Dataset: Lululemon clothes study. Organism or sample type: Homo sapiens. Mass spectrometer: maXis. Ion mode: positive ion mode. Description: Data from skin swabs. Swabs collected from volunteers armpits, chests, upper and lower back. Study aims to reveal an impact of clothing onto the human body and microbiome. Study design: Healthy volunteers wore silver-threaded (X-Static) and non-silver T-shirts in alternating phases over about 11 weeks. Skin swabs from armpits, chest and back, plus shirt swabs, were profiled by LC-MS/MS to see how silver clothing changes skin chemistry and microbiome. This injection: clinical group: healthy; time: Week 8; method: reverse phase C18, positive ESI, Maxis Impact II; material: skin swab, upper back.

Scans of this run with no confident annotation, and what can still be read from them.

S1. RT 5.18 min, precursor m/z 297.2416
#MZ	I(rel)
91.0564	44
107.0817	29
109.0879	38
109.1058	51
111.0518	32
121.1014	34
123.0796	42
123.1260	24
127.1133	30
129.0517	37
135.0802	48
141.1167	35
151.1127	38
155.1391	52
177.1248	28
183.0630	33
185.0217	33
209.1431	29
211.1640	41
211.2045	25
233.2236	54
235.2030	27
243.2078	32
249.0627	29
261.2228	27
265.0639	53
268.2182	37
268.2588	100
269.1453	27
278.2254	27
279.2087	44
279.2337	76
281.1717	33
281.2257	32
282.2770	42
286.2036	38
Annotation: Peaks explained: 279.2337 C18H31O2+, 151.1127 C10H15O+, 135.0802 C9H11O+, 127.1133 C8H15O+, 123.0796 C8H11O+, 121.1014 C9H13+. Best ion formula, uncertain: C18H33O3+. Much of the strong signal is not assigned to this ion.

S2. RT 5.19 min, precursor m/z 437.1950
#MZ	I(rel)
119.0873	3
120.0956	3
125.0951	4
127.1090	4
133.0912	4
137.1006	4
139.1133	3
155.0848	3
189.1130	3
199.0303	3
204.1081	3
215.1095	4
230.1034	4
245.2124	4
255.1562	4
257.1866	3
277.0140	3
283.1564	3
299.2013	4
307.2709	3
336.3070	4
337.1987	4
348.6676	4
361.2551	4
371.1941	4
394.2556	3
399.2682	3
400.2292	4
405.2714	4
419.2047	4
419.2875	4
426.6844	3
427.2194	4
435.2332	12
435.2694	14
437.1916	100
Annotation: Best ion formula, uncertain: C24H30NaO6+. Another ion of the same compound would help confirm this.

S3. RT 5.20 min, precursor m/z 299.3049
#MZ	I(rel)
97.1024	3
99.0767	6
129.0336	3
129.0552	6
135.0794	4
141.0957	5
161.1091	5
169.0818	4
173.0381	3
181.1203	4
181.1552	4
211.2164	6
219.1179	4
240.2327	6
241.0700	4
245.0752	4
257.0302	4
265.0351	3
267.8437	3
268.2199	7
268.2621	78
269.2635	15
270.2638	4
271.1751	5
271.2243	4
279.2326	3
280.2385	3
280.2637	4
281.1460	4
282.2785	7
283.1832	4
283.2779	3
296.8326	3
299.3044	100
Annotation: Likely formula C18H38N2O ([M+H]+, ion C18H39N2O+). Confidence 0.82.

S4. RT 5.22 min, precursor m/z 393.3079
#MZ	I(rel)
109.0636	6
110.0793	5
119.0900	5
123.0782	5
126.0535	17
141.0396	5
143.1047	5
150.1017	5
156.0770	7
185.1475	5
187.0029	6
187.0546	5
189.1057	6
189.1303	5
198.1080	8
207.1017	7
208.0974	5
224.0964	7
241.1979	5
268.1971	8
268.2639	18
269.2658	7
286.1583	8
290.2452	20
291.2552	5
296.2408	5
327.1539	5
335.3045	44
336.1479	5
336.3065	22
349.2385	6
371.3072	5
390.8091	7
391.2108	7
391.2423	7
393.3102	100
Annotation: Best ion formula, uncertain: C21H42N2NaO3+. A better scan would help confirm this.

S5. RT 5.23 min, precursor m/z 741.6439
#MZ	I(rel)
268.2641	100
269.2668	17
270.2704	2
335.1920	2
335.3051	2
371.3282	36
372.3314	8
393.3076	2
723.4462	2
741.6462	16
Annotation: Best ion formula, uncertain: C42H85N4O6+. Confidence 0.81.
Ranked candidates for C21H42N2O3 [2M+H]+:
Myristamidopropyl betaine, CCCCCCCCCCCCCC(=O)NCCC[N+](C)(C)CC(=O)[O-] 30%
not listed 70%

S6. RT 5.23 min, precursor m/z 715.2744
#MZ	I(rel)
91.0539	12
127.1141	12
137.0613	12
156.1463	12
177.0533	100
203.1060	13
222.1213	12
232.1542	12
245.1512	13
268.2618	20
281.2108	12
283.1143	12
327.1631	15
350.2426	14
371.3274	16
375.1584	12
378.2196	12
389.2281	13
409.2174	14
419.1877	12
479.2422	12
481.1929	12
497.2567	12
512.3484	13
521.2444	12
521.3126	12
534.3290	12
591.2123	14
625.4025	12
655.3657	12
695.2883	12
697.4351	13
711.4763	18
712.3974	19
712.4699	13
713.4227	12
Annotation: Main product ions: 409.2174 C29H29O2+, 177.0533 C10H9O3+. [M+H]+ of C40H42O12; best candidate, uncertain: COc1cc(C=CC(=O)OCC(Cc2ccc(O)c(OC)c2)C(COC(=O)C=Cc2ccc(O)c(OC)c2)Cc2ccc(O)c(OC)c2)ccc1O.

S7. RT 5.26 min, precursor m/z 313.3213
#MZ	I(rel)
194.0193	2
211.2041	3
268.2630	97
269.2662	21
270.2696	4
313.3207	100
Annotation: Likely formula C19H40N2O ([M+H]+, ion C19H41N2O+). A better scan would help confirm this. Confidence 0.76.

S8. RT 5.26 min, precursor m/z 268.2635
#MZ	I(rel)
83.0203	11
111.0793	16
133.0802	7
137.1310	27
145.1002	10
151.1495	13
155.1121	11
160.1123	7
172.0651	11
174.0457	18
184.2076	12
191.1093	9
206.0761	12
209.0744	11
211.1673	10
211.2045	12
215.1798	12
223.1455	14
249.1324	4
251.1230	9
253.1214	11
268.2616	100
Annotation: Best ion formula, uncertain: C17H34NO+. A better scan would help confirm this.

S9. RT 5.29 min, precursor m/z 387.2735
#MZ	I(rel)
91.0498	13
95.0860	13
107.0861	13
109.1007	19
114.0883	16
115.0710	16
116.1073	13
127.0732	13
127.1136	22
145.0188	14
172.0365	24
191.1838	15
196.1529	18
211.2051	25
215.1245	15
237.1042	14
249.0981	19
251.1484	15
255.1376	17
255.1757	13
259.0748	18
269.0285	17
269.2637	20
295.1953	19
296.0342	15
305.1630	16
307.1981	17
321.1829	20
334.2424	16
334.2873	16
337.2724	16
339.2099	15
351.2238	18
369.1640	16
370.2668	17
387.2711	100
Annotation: Best ion formula, uncertain: C19H40NaO6+. Another ion of the same compound would help confirm this.

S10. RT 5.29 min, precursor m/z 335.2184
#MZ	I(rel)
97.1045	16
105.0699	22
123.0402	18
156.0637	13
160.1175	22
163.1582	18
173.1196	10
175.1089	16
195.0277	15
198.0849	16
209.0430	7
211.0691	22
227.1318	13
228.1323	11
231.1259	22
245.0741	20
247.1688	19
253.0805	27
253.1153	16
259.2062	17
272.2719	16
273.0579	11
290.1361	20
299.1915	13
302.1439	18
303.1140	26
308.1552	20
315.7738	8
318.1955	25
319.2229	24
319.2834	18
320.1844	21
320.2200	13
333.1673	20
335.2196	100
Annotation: Best ion formula, uncertain: C18H32NaO4+. Another ion of the same compound would help confirm this. Much of the strong signal is not assigned to this ion.

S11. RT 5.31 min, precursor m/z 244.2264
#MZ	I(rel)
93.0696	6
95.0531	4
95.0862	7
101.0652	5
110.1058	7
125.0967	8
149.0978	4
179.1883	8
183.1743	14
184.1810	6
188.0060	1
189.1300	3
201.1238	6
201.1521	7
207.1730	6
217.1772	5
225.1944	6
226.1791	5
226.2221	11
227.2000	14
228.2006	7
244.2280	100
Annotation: Fragments: 227.2000 C14H27O2+, 183.1743 C12H23O+. Best ion formula, uncertain: C14H30NO2+.

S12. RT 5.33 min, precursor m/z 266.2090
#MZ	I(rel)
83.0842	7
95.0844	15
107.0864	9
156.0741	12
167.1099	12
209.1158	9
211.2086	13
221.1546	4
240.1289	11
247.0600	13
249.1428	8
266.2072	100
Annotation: Composition C14H29NNaO2+; not identified further. Another ion of the same compound would help confirm this.

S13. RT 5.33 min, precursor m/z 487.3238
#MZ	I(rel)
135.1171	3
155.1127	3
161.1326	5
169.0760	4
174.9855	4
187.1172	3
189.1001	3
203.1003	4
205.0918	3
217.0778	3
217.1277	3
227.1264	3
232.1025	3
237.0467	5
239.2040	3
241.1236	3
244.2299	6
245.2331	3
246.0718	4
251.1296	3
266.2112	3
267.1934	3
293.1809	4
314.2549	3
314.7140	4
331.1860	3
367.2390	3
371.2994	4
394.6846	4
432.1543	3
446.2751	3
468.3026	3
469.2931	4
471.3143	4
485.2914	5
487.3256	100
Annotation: Best ion formula, uncertain: C24H48NaO8+. Another ion of the same compound would help confirm this.

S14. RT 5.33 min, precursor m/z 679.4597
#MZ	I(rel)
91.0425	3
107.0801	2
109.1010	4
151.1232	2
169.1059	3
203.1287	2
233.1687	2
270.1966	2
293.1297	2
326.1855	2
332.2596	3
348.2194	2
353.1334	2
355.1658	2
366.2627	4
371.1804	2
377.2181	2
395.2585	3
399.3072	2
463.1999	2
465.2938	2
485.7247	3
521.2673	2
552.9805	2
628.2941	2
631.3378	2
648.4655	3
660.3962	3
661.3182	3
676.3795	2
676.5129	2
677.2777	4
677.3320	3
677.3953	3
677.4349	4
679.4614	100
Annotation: Best ion formula, uncertain: C33H68NaO12+. Another ion of the same compound would help confirm this.

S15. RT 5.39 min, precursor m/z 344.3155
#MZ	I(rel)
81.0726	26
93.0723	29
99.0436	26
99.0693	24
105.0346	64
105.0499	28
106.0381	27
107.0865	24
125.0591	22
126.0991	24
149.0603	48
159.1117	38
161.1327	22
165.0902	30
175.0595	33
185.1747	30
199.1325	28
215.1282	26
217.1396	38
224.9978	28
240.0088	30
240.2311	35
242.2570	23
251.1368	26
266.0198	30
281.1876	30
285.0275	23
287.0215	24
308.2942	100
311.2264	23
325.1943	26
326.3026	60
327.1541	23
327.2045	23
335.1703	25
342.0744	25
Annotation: Composition C20H42NO3+; not identified further. Much of the strong signal is not assigned to this ion.
